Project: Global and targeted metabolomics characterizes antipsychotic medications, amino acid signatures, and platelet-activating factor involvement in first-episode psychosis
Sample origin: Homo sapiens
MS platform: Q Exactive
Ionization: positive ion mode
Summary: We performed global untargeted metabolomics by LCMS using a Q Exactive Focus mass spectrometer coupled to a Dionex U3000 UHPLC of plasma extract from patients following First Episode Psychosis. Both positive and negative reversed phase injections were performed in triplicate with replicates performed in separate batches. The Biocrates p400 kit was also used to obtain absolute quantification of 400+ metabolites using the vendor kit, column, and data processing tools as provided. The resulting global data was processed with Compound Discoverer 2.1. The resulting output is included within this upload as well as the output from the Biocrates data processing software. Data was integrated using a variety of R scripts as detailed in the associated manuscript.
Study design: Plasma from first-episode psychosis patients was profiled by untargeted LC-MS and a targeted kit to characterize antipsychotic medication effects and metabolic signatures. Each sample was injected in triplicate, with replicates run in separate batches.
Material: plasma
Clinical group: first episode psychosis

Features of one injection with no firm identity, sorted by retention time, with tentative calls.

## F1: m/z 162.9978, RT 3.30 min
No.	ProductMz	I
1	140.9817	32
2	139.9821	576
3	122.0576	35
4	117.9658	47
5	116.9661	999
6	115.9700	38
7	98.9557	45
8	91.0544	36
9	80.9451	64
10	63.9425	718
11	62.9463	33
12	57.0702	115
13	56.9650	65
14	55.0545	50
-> Reads as inorganic or metal-containing ion.

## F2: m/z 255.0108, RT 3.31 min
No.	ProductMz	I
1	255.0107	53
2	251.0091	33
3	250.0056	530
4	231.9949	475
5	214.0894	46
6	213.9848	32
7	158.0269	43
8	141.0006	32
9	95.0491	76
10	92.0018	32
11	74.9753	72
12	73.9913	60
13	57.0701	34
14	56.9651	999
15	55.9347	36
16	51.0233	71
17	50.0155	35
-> By mass alone: 51.0233 C4H3+. Formula: undetermined. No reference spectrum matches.

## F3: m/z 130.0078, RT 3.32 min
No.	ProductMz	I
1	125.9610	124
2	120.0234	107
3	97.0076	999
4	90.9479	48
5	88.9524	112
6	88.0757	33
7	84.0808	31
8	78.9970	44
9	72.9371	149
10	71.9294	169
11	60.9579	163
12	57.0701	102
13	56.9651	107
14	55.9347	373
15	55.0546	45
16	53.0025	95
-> Reads as inorganic or metal-containing ion.

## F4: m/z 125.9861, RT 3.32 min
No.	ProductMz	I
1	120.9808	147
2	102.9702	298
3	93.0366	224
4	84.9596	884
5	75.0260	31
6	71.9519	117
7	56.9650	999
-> Reads as inorganic or metal-containing ion.

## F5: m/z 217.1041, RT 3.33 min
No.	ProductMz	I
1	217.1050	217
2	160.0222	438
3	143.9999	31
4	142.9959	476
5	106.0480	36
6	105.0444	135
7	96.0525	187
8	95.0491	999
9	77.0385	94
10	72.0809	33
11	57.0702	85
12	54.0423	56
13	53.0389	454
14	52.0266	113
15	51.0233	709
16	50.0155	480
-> Best ion formula, uncertain: C8H18NaO5+. This ion alone may not settle the call.
Annotated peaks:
- 50.0155 C4H2+•
- 51.0233 C4H3+
- 53.0389 C4H5+
- 57.0702 C4H9+
- 77.0385 C6H5+
- 95.0491 C6H7O+
- 217.1050 C8H18NaO5+ (precursor)

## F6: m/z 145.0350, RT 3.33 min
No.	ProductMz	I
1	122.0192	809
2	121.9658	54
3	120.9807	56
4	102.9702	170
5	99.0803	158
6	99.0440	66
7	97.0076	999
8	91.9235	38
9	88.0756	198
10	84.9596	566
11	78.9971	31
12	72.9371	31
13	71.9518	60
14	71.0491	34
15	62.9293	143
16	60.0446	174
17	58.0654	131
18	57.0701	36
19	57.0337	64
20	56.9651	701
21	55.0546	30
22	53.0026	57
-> By mass alone: 99.0440 C5H7O2+. Formula: undetermined. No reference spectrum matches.

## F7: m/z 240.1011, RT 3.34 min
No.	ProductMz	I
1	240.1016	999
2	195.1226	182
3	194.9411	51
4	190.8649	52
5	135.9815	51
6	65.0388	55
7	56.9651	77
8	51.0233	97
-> Composition C15H14NO2+; not identified further. This scan alone may not settle the call.

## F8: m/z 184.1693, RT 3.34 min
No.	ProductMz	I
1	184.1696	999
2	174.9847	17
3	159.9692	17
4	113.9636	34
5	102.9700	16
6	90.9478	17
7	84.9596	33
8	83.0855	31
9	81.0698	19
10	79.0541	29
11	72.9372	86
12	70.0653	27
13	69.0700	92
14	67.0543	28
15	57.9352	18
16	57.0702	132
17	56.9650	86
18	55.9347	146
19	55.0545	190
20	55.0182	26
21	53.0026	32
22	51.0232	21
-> Ion C11H22NO+, likely [M+H]+ of C11H21NO; structure open.
Candidates, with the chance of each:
- 0.12 azacyclododecan-2-one, O=C1CCCCCCCCCCN1 as [M+H]+
- 0.04 11-aminoundecanoicacid, NCCCCCCCCCCC(=O)O as [M+H-H2O]+
- 0.84 not listed
Annotated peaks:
- 51.0232 C4H3+
- 53.0026 C3HO+
- 55.0182 C3H3O+
- 55.0545 C4H7+
- 57.0702 C4H9+
- 67.0543 C5H7+
- 69.0700 C5H9+
- 70.0653 C4H8N+
- 79.0541 C6H7+
- 81.0698 C6H9+
- 83.0855 C6H11+
- 184.1696 C11H22NO+ (precursor)

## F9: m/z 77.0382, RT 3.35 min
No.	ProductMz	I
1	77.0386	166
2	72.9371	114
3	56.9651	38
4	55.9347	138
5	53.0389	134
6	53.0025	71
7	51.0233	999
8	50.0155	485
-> [M+H-H2O]+ of C6H6O; best candidate, uncertain: Phenol, Oc1ccccc1.
Candidates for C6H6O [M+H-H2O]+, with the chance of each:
- 0.68 Phenol, Oc1ccccc1
- 0.32 not listed
Annotated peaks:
- 50.0155 C4H2+•
- 51.0233 C4H3+ (loss of C2H2)
- 77.0386 C6H5+ (precursor)

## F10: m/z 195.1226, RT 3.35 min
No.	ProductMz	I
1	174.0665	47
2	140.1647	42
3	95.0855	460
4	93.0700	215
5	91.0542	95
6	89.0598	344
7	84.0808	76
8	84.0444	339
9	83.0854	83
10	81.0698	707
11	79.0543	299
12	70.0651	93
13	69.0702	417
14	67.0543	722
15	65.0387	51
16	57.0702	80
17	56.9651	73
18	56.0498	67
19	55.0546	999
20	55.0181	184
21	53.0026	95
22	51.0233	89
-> Best ion formula, uncertain: C8H19O5+.
Annotated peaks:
- 51.0233 C4H3+
- 53.0026 C3HO+
- 55.0181 C3H3O+
- 55.0546 C4H7+
- 57.0702 C4H9+
- 65.0387 C5H5+
- 67.0543 C5H7+
- 69.0702 C5H9+
- 79.0543 C6H7+
- 81.0698 C6H9+
- 83.0854 C6H11+
- 89.0598 C4H9O2+
- 91.0542 C7H7+
- 93.0700 C7H9+
- 95.0855 C7H11+

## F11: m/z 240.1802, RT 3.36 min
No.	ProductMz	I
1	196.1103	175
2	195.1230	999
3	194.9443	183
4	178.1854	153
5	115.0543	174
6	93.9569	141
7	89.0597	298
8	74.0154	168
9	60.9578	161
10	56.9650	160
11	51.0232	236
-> Losses from the precursor: C2H7N to 195.1230. By mass alone: 51.0232 C4H3+. Formula: undetermined. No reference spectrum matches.

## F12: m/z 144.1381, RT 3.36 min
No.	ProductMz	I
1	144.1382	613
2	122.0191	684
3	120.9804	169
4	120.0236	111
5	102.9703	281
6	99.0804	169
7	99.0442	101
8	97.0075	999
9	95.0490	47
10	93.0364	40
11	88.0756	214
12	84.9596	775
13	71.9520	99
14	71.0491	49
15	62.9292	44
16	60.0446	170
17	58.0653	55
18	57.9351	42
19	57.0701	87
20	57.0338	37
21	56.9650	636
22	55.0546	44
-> Best ion formula, uncertain: C8H18NO+. The call may need more than this one scan. Some main peaks are unassigned, so the spectrum may be mixed.

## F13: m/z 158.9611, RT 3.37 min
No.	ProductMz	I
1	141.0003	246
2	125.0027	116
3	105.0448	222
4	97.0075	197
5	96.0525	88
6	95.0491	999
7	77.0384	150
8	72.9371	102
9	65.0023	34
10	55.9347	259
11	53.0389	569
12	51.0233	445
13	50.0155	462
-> Reads as iron adduct ion (FeC3H5NO3+). This scan alone may not settle the call.

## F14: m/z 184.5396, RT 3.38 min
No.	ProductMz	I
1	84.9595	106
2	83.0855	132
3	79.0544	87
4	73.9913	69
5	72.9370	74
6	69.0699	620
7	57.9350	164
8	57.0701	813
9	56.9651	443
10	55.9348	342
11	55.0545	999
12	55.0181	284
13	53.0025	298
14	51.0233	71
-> Formula: undetermined. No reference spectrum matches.

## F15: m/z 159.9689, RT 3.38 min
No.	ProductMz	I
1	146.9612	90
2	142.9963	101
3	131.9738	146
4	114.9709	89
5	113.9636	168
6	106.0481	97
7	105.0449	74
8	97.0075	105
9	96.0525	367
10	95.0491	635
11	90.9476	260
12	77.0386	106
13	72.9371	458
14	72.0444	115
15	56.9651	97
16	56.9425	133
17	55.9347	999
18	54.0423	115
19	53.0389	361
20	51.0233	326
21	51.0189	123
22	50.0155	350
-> Reads as iron adduct ion (FeC3H6NO3+).
